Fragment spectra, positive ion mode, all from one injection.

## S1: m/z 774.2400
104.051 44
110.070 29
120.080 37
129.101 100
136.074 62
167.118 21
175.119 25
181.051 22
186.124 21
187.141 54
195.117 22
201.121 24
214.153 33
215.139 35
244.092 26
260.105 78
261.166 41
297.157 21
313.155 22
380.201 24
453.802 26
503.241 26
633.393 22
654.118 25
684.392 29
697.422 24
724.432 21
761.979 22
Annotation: By mass alone: 167.118 C9H15N2O+, 120.080 C8H10N+, 110.070 C5H8N3+. Often a marker: 120.080 (phenylalanine immonium), 110.070 (histidine immonium); isomers are possible. Eluted at 323 s.

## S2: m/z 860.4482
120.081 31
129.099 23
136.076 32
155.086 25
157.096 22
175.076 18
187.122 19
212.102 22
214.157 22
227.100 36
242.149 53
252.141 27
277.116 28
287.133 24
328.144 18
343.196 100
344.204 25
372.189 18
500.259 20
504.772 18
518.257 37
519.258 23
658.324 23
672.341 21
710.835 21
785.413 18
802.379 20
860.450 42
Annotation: Losses from the precursor: C2H5NO2 to 785.413. By mass alone: 120.081 C8H10N+. Often a marker: 120.081 (phenylalanine immonium); isomers are possible. Eluted at 256 s.

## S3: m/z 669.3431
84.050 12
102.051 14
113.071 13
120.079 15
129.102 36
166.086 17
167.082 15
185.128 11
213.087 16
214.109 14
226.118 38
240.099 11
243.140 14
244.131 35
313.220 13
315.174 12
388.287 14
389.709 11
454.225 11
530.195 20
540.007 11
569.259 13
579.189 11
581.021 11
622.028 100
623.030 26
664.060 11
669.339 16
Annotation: By mass alone: 166.086 C9H12NO2+, 129.102 C6H13N2O+, 113.071 C5H9N2O+. Eluted at 243 s.

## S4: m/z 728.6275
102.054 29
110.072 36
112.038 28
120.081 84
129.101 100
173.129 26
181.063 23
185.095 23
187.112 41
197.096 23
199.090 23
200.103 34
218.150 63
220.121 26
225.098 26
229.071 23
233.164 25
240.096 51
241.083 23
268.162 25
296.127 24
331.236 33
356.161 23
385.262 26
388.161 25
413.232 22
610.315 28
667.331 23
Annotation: By mass alone: 120.081 C8H10N+, 102.054 C4H8NO2+. Often a marker: 120.081 (phenylalanine immonium); isomers are possible. Eluted at 334 s.

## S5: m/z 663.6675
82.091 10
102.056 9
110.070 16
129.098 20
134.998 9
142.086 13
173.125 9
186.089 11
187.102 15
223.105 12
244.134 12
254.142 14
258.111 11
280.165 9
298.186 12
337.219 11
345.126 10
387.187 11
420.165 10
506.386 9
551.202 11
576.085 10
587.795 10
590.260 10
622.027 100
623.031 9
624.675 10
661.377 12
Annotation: By mass alone: 142.086 C7H12NO2+, 110.070 C5H8N3+. Often a marker: 110.070 (histidine immonium); isomers are possible. Eluted at 312 s.

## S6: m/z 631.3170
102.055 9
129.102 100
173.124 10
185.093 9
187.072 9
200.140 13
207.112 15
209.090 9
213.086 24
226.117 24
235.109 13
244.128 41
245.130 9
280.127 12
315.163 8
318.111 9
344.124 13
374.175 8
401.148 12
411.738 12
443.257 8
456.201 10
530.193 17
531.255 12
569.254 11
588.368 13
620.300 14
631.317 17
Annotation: By mass alone: 102.055 C4H8NO2+. Eluted at 280 s.

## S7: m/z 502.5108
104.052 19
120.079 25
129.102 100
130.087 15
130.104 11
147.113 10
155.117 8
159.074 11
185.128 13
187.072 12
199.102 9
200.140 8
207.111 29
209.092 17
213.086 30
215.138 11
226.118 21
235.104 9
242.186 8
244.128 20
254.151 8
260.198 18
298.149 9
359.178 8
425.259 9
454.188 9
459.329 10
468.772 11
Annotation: By mass alone: 129.102 C6H13N2O+, 120.079 C8H10N+. Often a marker: 120.079 (phenylalanine immonium); isomers are possible. Eluted at 241 s.

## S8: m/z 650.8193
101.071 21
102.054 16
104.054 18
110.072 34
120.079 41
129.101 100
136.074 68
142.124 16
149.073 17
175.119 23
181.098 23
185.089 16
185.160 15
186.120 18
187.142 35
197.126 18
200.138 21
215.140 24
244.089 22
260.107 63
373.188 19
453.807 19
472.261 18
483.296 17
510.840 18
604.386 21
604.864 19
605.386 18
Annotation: By mass alone: 120.079 C8H10N+, 102.054 C4H8NO2+, 101.071 C4H9N2O+. Often a marker: 120.079 (phenylalanine immonium); isomers are possible. Eluted at 329 s.

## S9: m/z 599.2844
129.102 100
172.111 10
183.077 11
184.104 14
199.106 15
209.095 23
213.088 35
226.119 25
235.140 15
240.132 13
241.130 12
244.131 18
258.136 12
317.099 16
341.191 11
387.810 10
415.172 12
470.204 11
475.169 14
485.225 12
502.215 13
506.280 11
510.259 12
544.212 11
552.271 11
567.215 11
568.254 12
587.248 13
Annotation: By mass alone: 172.111 C12H14N+. Eluted at 244 s.

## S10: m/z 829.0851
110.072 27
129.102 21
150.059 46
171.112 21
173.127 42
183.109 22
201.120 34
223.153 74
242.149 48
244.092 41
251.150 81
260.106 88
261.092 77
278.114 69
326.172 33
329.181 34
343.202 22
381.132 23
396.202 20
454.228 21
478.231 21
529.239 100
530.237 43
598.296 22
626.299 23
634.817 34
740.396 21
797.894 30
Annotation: By mass alone: 129.102 C6H13N2O+. Eluted at 291 s.

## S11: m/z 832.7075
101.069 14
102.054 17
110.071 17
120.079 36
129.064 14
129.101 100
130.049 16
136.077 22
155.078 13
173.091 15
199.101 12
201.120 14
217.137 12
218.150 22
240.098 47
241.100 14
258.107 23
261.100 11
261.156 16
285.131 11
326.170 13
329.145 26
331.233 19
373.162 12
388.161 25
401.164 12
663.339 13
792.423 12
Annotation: By mass alone: 173.091 C7H13N2O3+, 130.049 C5H8NO3+, 102.054 C4H8NO2+. Eluted at 331 s.

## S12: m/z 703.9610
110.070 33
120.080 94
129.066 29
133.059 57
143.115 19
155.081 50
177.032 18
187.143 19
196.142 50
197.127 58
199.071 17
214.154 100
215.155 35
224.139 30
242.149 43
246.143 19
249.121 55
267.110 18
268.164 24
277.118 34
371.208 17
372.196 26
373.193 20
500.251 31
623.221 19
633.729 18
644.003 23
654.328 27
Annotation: By mass alone: 120.080 C8H10N+, 110.070 C5H8N3+. Often a marker: 120.080 (phenylalanine immonium), 110.070 (histidine immonium); isomers are possible. Eluted at 259 s.

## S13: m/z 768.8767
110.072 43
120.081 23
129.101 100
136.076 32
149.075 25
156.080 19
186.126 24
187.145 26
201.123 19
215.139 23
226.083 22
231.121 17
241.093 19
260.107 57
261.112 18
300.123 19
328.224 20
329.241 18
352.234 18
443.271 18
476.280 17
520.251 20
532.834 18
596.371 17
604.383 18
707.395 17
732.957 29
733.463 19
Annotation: By mass alone: 156.080 C11H10N+, 120.081 C8H10N+. Often a marker: 120.081 (phenylalanine immonium); isomers are possible. Eluted at 341 s.

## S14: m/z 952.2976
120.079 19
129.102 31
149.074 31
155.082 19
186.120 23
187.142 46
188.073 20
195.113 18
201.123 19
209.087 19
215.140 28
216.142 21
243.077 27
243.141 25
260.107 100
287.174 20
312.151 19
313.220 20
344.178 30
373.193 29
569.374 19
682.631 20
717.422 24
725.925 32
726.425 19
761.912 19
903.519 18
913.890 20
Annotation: By mass alone: 129.102 C6H13N2O+. Eluted at 327 s.

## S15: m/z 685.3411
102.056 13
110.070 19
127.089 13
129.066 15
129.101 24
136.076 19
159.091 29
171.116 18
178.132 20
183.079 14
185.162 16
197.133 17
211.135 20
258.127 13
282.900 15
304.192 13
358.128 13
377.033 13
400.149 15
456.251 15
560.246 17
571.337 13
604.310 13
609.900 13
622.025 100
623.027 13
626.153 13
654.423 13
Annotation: By mass alone: 159.091 C10H11N2+, 136.076 C8H10NO+, 110.070 C5H8N3+. Often a marker: 159.091 (tryptophan immonium), 136.076 (tyrosine immonium), 110.070 (histidine immonium); isomers are possible. Eluted at 347 s.

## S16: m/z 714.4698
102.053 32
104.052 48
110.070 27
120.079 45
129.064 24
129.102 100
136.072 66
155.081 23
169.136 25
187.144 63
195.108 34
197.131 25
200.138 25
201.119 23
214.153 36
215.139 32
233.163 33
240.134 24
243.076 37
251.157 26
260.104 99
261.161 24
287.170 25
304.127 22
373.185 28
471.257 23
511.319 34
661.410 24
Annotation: By mass alone: 110.070 C5H8N3+. Often a marker: 110.070 (histidine immonium); isomers are possible. Eluted at 330 s.

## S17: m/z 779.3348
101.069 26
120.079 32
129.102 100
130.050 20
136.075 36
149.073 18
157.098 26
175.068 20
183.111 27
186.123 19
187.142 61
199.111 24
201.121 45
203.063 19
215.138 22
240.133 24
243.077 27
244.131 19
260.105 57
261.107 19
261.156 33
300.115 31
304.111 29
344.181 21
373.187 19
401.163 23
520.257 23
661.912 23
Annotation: By mass alone: 136.075 C8H10NO+, 129.102 C6H13N2O+. Often a marker: 136.075 (tyrosine immonium); isomers are possible. Eluted at 328 s.

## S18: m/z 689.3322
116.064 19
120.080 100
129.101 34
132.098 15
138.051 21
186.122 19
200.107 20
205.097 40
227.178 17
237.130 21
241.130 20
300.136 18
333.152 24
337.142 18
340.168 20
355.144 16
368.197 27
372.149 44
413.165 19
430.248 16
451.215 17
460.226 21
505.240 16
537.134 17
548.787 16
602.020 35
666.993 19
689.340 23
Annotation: By mass alone: 120.080 C8H10N+. Often a marker: 120.080 (phenylalanine immonium); isomers are possible. Eluted at 257 s.

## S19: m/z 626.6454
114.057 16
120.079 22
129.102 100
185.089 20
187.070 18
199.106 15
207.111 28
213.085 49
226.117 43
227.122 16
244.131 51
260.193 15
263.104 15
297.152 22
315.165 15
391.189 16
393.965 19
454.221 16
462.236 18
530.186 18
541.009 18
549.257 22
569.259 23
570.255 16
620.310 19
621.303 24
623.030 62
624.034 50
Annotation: By mass alone: 129.102 C6H13N2O+. Eluted at 267 s.

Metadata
Organism: Mus musculus
Acquired on: maXis
Study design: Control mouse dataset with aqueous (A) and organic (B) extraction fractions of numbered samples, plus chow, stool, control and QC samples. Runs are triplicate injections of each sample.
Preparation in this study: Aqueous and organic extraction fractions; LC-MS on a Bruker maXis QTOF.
Extract: aqueous
Title: Mouse dataset
